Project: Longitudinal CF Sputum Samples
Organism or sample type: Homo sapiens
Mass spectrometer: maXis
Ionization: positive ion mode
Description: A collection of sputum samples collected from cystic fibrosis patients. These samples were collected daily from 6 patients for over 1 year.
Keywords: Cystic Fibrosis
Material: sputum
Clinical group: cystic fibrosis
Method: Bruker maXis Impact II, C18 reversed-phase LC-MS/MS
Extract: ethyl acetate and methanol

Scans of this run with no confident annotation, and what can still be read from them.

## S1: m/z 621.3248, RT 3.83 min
70.059 = 180
86.093 = 384
102.051 = 241
110.066 = 255
120.078 = 973
129.100 = 344
201.124 = 322 (C9H17N2O3+)
215.139 = 463 (C10H19N2O3+)
226.079 = 218
229.113 = 169 (C5H17N4O6+)
233.166 = 796 (C14H21N2O+)
234.170 = 217
261.161 = 390 (C15H21N2O2+)
280.130 = 294 (C13H18N3O4+)
390.204 = 208
393.968 = 225
413.980 = 203
455.983 = 352
475.998 = 228
477.992 = 366
540.006 = 999
558.019 = 404
Call: Ion C29H45N6O9+, likely [M+H]+ of C29H44N6O9; structure open.
Candidates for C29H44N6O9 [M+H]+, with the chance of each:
CC(C)CC(NC(=O)C(N)Cc1ccccc1)C(=O)NC(CCC(=O)O)C(=O)NC(CC(N)=O)C(=O)NC(C(=O)O)C(C)C (in silico), p=0.08
CCC(C)C(NC(=O)C(N)Cc1ccccc1)C(=O)NC(CCC(=O)O)C(=O)NC(CC(N)=O)C(=O)NC(C(=O)O)C(C)C (in silico), p=0.04
not listed, p=0.88

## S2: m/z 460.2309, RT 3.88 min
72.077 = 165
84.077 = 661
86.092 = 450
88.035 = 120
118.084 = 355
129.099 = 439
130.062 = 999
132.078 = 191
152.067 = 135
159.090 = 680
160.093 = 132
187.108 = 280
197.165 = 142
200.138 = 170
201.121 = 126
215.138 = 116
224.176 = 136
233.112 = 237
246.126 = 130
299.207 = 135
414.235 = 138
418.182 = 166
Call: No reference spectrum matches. Formula: undetermined. Neutral losses: C3H6 to 418.182.

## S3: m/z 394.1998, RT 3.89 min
86.092 = 376
88.035 = 72
110.068 = 36
115.047 = 38
120.078 = 274
129.098 = 41
141.100 = 140
155.111 = 27
156.100 = 313
157.105 = 50
166.082 = 40 (C4H12N3O4+)
167.085 = 26
183.112 = 42 (C9H15N2O2+)
184.094 = 46
201.124 = 999 (C9H17N2O3+)
202.124 = 116
225.098 = 47
Call: Ion C19H28N3O6+, likely [M+H]+ of C19H27N3O6; structure open. Likely class: Polypeptides. This scan alone may not settle the call.
Candidates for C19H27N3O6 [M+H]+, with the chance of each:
Asp-Phe-Leu, CC(C)CC(NC(=O)C(Cc1ccccc1)NC(=O)C(N)CC(=O)O)C(=O)O, p=0.30
Asp-Phe-Ile, CCC(C)C(NC(=O)C(Cc1ccccc1)NC(=O)C(N)CC(=O)O)C(=O)O, p=0.15
not listed, p=0.55

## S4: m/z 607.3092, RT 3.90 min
70.058 = 141
86.092 = 326
102.050 = 123
120.077 = 838 (C3H10N3O2+)
157.132 = 923
158.136 = 123
177.101 = 767 (C8H11N5+•)
185.127 = 999
201.086 = 631 (C8H13N2O4+)
205.097 = 501 (C11H13N2O2+)
219.096 = 310
242.149 = 853 (C11H20N3O3+)
249.124 = 332 (C13H17N2O3+)
263.139 = 329 (C14H19N2O3+)
277.117 = 234
318.178 = 115
334.141 = 296
361.222 = 479
362.223 = 138
389.223 = 144
405.180 = 136 (C21H27NO7+•)
607.314 = 109 (C28H43N6O9+ (precursor))
Call: Ion C28H43N6O9+, likely [M+H]+ of C28H42N6O9; structure open.
Candidates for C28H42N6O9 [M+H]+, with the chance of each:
CC(C)CC(NC(=O)C(C)N)C(=O)NCC(=O)NC(Cc1ccccc1)C(=O)NC(CCC(=O)O)C(=O)NC(C)C(=O)O (in silico), p=0.11
not listed, p=0.89

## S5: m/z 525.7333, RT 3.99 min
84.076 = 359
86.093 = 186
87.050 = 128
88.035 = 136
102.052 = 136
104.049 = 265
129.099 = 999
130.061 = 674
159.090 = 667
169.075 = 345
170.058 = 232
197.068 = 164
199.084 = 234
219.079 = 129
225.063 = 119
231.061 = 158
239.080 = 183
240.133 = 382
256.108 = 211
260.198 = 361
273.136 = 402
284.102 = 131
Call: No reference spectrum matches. Formula: undetermined. Low-mass fragments fit 104.049 C7H6N+.

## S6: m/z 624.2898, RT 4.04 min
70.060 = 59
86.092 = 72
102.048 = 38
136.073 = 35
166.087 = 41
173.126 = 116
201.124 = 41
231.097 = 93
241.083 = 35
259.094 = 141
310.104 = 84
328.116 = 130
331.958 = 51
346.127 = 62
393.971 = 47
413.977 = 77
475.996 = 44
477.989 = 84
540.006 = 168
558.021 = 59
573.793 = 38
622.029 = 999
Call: Ion C28H42N5O11+, likely [M+H]+ of C28H41N5O11; structure open. Some main peaks are unassigned, so the spectrum may be mixed.

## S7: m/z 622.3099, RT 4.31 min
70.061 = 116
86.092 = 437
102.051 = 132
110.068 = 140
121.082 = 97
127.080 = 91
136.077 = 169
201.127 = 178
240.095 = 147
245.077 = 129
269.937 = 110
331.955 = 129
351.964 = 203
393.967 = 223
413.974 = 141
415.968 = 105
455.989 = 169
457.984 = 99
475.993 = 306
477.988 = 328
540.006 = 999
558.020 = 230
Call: Ion formula C29H44N5O10+; adduct and structure open. This scan alone may not settle the call.

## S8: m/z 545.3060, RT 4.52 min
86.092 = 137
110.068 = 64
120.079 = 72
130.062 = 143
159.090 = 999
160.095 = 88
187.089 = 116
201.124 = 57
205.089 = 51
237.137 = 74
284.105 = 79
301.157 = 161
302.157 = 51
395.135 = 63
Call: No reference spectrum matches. Candidate ion formulas, none certain: C30H45N2O5S+ (70% of fragment height).

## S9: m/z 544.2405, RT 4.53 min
72.078 = 33
84.079 = 37
86.091 = 134
120.075 = 44
129.100 = 41
130.061 = 88 (C4H8N3O2+)
132.078 = 85
132.100 = 50
136.072 = 110 (C3H10N3O3+)
144.079 = 34
159.089 = 999
160.092 = 129
170.056 = 47 (C6H8N3O3+)
187.087 = 42 (C11H11N2O+)
199.074 = 41
201.121 = 51
227.068 = 40
274.118 = 49 (C14H16N3O3+)
301.149 = 55
385.155 = 110 (C24H21N2O3+)
395.135 = 43 (C20H19N4O5+)
413.148 = 54 (C25H21N2O4+)
Call: Ion C26H34N5O8+, likely [M+H]+ of C26H33N5O8; structure open.

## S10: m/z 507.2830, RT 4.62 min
86.092 = 661
87.097 = 44
120.078 = 93
141.098 = 59
156.101 = 72
166.085 = 77
183.112 = 72 (C9H15N2O2+)
184.091 = 82
201.123 = 999 (C9H17N2O3+)
202.126 = 53
229.119 = 295
263.113 = 45
279.172 = 92
Call: [M+H]+ of C25H38N4O7; a weak lead is CC(C)CC(NC(=O)C(NC(=O)C(N)CCC(=O)O)C(C)C)C(=O)NC(Cc1ccccc1)C(=O)O or something close to it.

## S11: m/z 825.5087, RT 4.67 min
70.060 = 107
86.091 = 76
155.080 = 120 (C5H9N5O+•)
199.178 = 219
215.137 = 39
227.175 = 306 (C12H23N2O2+)
243.135 = 43
256.128 = 65
284.123 = 582 (C12H18N3O5+)
285.131 = 116 (C10H17N6O4+)
340.262 = 33
369.215 = 175
397.209 = 485
398.210 = 74
468.250 = 37
486.258 = 999 (C26H36N3O6+)
487.265 = 211
510.286 = 61 (C19H40N7O9+)
599.339 = 115
600.341 = 47
623.377 = 73
825.514 = 61 (C39H69N8O11+ (precursor))
Call: Best ion formula, uncertain: C39H69N8O11+.

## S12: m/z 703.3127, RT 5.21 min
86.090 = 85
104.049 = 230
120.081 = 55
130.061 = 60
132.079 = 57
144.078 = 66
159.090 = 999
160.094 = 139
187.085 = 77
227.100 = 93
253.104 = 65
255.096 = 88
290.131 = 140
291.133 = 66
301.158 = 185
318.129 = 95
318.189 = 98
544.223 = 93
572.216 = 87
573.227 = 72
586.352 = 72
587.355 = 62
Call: Best ion formula, uncertain: C33H47N6O9S+.

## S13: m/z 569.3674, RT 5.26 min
70.063 = 72
84.077 = 90
86.092 = 308
101.068 = 67
129.100 = 324
183.148 = 125
201.123 = 999 (C9H17N2O3+)
202.123 = 87 (C13H16NO+)
214.154 = 144 (C10H20N3O2+)
228.169 = 212
229.119 = 243
229.154 = 608 (C11H21N2O3+)
230.157 = 119
242.149 = 380 (C11H20N3O3+)
243.151 = 90
296.201 = 81 (C20H26NO+)
341.219 = 101 (C16H29N4O4+)
342.204 = 131 (C18H30O6+•)
355.238 = 136
440.320 = 137
470.262 = 139 (C21H36N5O7+)
551.364 = 82
Call: Ion C27H49N6O7+, likely [M+H]+ of C27H48N6O7; structure open.

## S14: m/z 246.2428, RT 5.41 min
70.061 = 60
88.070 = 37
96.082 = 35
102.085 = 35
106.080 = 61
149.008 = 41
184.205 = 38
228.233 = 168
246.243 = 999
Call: Ion C14H32NO2+, likely [M+H]+ of C14H31NO2; structure open.

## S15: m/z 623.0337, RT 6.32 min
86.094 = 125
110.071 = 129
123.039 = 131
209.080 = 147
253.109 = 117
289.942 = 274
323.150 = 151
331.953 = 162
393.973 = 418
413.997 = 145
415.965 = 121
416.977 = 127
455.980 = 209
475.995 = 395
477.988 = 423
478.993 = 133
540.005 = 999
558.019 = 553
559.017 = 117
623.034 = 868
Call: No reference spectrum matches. Formula: undetermined. Neutral losses: CH2O2 + H2O to 559.017. Low-mass fragments fit 110.071 C5H8N3+.

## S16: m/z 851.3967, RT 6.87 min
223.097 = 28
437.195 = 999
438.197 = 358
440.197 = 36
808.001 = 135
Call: Best ion formula, uncertain: C48H60NaO12+.

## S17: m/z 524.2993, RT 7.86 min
86.092 = 59
98.982 = 57
123.036 = 85
173.021 = 44 (C3H10O6P+)
184.072 = 999 (C5H15NO4P+)
185.075 = 45
193.079 = 60
209.077 = 61
235.134 = 45
281.098 = 51
339.292 = 358
340.295 = 152
Call: Ion C24H47NO9P+, likely [M+H]+ of C24H46NO9P; structure open. This scan alone may not settle the call.

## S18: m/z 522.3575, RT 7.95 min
86.091 = 86
88.072 = 18
104.103 = 318
105.107 = 19
124.996 = 103
166.060 = 20
184.072 = 999 (C5H15NO4P+)
185.075 = 69
186.079 = 17
258.109 = 30
339.293 = 62
340.291 = 19
504.347 = 16
522.355 = 87 (C26H53NO7P+ (precursor))
Call: Ion formula C26H53NO7P+; adduct and structure open. This scan alone may not settle the call.

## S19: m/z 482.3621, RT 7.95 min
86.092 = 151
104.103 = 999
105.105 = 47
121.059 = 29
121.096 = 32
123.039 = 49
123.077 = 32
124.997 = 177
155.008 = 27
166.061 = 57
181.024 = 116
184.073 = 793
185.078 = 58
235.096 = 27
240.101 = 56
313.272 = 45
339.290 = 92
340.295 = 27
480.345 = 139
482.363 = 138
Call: Ion C24H53NO6P+, likely [M+H]+ of C24H52NO6P; structure open.

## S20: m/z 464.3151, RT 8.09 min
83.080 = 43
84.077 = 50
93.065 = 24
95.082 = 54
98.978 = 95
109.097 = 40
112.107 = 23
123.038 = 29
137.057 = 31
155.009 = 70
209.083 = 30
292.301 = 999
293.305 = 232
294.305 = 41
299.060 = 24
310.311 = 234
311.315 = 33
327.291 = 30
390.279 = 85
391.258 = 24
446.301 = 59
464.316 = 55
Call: Ion formula C23H47NO6P+; adduct and structure open. This scan alone may not settle the call.

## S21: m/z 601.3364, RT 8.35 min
85.095 = 26
95.078 = 45
98.980 = 73
109.026 = 53
111.112 = 37
123.043 = 30
155.008 = 106
173.019 = 25
181.079 = 35
184.074 = 24
237.111 = 22
267.269 = 29
285.282 = 33
309.128 = 19
317.066 = 19
325.166 = 29
329.157 = 25
335.079 = 42
341.158 = 20
341.306 = 999 (C21H41O3+)
342.309 = 256
343.319 = 27
Call: Likely the lipid PI O-18:0 (C27H53O12P, [M+H]+). This ion alone may not settle the call.

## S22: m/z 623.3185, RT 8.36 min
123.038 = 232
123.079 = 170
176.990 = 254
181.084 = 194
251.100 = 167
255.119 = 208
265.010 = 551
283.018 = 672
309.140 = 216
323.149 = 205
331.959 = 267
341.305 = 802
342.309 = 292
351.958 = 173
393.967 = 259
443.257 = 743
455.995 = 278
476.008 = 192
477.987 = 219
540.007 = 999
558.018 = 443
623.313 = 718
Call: Ion formula C27H53NaO12P+; adduct and structure open.
